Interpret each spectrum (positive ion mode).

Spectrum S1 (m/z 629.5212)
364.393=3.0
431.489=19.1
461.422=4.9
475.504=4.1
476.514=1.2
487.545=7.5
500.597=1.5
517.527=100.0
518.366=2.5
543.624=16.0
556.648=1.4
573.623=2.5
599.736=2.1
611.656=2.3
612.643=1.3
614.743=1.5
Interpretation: Reads as inorganic or metal-containing ion. Estimated probability 0.80. Eluted at 37.2 min.

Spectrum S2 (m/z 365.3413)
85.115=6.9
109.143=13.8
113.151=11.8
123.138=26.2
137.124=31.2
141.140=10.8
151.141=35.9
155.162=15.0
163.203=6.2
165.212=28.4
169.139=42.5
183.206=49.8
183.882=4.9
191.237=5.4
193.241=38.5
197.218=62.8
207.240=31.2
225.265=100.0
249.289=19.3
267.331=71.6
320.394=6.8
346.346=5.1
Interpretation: The ion is C24H45O2+. A better scan would help confirm this. Some main peaks are unassigned, so the spectrum may be mixed. Eluted at 37.2 min.

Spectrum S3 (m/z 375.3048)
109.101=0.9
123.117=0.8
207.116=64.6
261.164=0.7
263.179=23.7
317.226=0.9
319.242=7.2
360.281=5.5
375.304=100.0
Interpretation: Tentative composition C28H39+. Estimated probability 0.75. Eluted at 37.2 min.
Annotated peaks: 207.116: C16H15+ (loss of C12H24) | 263.179: C20H23+ (loss of C8H16) | 319.242: C24H31+ (loss of C4H8) | 375.304: C28H39+ precursor

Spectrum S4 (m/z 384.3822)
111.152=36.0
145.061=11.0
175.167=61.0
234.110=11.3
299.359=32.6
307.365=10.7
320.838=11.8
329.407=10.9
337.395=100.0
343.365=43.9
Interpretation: Tentative composition C24H50NO2+. Some main peaks are unassigned, so the spectrum may be mixed. Eluted at 37.2 min.

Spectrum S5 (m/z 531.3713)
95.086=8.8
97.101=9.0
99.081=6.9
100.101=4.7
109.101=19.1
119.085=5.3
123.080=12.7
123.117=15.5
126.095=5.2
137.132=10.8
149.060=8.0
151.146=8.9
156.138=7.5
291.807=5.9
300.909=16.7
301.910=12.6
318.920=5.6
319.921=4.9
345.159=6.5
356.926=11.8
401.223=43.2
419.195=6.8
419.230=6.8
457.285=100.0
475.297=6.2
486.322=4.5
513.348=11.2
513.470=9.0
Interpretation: Low-mass fragments fit 137.132 C10H17+, 123.117 C9H15+, 119.085 C9H11+, 109.101 C8H13+, 97.101 C7H13+, 95.086 C7H11+. Formula: undetermined. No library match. Eluted at 37.3 min.

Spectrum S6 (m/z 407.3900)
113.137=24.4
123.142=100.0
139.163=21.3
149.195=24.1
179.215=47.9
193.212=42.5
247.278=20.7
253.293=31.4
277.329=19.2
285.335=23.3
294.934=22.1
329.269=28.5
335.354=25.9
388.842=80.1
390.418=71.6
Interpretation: The ion is C27H51O2+. A better scan would help confirm this. Some main peaks are unassigned, so the spectrum may be mixed. Eluted at 37.3 min.

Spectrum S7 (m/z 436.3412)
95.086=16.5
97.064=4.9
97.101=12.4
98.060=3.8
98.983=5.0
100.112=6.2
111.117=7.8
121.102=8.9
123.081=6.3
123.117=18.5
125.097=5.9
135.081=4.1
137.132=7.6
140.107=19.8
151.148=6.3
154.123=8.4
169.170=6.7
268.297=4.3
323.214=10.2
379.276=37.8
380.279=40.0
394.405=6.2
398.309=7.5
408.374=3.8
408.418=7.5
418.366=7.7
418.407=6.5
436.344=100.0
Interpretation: Tentative composition C26H46NO4+. Estimated probability 0.63. Eluted at 37.5 min.
Annotated peaks: 95.086: C7H11+ | 97.064: C6H9O+ | 97.101: C7H13+ | 98.060: C5H8NO+ | 100.112: C6H14N+ | 111.117: C8H15+ | 121.102: C9H13+ | 123.081: C8H11O+ | 123.117: C9H15+ | 125.097: C8H13O+ | 135.081: C9H11O+ | 137.132: C10H17+ | 140.107: C8H14NO+ | 151.148: C11H19+ | 154.123: C9H16NO+ | 380.279: C22H38NO4+ (loss of C4H8) | 436.344: C26H46NO4+ precursor

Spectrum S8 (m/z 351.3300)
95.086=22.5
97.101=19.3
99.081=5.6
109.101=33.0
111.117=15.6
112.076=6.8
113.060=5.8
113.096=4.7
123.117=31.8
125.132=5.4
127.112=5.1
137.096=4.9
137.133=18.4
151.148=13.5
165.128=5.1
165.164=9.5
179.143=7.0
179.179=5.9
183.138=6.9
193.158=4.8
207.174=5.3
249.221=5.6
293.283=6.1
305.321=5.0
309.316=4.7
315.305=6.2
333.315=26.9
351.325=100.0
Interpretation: Low-mass fragments fit 151.148 C11H19+, 137.133 C10H17+, 125.132 C9H17+, 123.117 C9H15+, 111.117 C8H15+, 109.101 C8H13+, 97.101 C7H13+, 95.086 C7H11+. Formula: undetermined. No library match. Eluted at 37.5 min.

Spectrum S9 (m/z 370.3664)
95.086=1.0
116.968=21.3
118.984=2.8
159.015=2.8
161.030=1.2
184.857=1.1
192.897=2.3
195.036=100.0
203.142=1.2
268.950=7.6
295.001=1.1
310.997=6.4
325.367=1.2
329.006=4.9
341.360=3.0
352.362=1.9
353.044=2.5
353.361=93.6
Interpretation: Tentative composition C23H48NO2+. This ion alone may not settle the call. Some main peaks are unassigned, so the spectrum may be mixed. Eluted at 37.6 min.

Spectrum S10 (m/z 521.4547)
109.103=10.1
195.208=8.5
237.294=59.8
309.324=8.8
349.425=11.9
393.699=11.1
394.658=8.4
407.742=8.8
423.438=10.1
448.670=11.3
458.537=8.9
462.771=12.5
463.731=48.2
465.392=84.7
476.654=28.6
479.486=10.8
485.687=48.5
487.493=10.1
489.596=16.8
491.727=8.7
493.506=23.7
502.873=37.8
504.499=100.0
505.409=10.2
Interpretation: The ion is C33H61O4+. A better scan would help confirm this. Eluted at 37.6 min.

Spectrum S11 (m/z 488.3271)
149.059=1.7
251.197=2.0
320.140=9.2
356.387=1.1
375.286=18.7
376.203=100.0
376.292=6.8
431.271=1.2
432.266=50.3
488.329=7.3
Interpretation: C29H47NO3P+; most likely C29H46NO3P as [M+H]+. No structure assigned. Estimated probability 0.83. Eluted at 37.6 min.
Annotated peaks: 320.140: C17H23NO3P+ (loss of C12H24) | 376.203: C21H31NO3P+ (loss of C8H16) | 432.266: C25H39NO3P+ (loss of C4H8) | 488.329: C29H47NO3P+ precursor
Chance of each structure for C29H46NO3P [M+H]+: CC(C)(C)c1cc(Nc2cc(C(C)(C)C)cc(C(C)(C)C)c2OP(C)(=O)O)cc(C(C)(C)C)c1 0.10 | other 0.90

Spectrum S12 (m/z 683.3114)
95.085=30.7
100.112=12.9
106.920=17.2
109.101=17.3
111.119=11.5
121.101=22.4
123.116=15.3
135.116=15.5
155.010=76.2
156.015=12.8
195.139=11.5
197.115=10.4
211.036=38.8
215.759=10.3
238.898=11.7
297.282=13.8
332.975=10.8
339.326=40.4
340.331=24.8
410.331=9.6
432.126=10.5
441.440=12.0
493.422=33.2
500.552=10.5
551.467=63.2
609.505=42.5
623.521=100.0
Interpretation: Low-mass fragments fit 135.116 C10H15+, 123.116 C9H15+, 121.101 C9H13+, 109.101 C8H13+, 100.112 C6H14N+, 95.085 C7H11+. Formula: undetermined. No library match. Eluted at 37.7 min.

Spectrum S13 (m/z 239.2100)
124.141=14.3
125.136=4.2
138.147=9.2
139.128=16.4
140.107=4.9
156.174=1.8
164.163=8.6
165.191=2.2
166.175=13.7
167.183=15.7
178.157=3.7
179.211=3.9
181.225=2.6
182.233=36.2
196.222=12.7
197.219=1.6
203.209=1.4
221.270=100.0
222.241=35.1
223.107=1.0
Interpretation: The ion is C14H27N2O+. A better scan would help confirm this. Some main peaks are unassigned, so the spectrum may be mixed. Eluted at 37.9 min.

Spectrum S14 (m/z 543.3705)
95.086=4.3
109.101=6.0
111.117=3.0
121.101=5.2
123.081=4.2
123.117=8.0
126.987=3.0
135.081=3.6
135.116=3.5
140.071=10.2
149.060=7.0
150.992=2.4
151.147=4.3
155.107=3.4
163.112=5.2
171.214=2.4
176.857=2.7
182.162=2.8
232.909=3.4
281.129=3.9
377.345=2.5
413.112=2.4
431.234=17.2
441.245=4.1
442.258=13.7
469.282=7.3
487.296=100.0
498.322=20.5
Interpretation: Low-mass fragments fit 123.117 C9H15+, 121.101 C9H13+, 109.101 C8H13+. Formula: undetermined. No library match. Eluted at 37.9 min.

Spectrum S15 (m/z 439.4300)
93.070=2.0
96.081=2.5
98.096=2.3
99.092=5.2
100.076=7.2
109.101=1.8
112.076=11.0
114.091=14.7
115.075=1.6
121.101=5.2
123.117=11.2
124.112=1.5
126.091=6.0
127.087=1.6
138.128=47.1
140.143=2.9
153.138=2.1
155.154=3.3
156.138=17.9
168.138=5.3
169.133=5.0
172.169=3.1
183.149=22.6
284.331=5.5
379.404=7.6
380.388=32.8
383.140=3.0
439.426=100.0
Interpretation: Low-mass fragments fit 155.154 C9H19N2+, 140.143 C9H18N+, 138.128 C9H16N+, 123.117 C9H15+, 121.101 C9H13+, 99.092 C5H11N2+, 96.081 C6H10N+. Formula: undetermined. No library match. Eluted at 38.0 min.

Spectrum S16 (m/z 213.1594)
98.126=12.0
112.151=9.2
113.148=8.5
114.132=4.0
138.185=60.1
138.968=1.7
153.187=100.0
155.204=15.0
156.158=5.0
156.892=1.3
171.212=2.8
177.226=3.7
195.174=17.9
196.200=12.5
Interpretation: Tentative composition C11H21N2O2+. A better scan would help confirm this. Some main peaks are unassigned, so the spectrum may be mixed. Eluted at 38.1 min.

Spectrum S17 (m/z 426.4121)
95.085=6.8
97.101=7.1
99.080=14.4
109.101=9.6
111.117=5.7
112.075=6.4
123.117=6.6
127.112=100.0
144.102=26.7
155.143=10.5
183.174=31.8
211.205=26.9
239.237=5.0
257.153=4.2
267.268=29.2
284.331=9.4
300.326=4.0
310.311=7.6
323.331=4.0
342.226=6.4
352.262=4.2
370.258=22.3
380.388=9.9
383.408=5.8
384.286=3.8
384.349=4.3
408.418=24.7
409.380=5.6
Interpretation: Low-mass fragments fit 123.117 C9H15+, 111.117 C8H15+, 109.101 C8H13+, 97.101 C7H13+, 95.085 C7H11+. Formula: undetermined. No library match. Eluted at 38.1 min.

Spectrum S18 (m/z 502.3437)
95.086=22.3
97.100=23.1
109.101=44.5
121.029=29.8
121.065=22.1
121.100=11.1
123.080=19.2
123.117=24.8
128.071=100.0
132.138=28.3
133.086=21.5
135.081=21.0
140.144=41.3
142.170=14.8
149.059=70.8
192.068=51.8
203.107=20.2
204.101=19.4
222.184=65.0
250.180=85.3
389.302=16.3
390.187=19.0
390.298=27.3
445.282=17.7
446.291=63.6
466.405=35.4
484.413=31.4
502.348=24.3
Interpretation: Low-mass fragments fit 140.144 C9H18N+, 135.081 C9H11O+, 132.138 C7H18NO+, 123.117 C9H15+, 121.065 C8H9O+, 109.101 C8H13+, 97.100 C7H13+, 95.086 C7H11+. Formula: undetermined. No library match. Eluted at 38.1 min.

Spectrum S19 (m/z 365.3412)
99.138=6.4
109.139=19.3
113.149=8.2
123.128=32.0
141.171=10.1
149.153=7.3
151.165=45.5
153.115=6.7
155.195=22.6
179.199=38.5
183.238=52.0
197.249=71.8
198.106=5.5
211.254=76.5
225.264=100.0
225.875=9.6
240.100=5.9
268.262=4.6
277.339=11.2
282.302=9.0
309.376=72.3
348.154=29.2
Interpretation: The ion is C24H45O2+. A better scan would help confirm this. Some main peaks are unassigned, so the spectrum may be mixed. Eluted at 38.2 min.

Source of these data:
Source: Homo sapiens
Acquired on: LTQ Orbitrap Velos
Preparation in this study: MPLEx chloroform/methanol extraction of cell monolayers; lipid (organic) phase analysed by LC-MS/MS on an LTQ Orbitrap Velos, positive mode, HSS T3 column.
This injection: method: lipidomics LC-MS/MS positive mode, HSS T3 column, LTQ Orbitrap Velos; time: 24 h; treatment: mock infection; material: primary human airway epithelial cells
Data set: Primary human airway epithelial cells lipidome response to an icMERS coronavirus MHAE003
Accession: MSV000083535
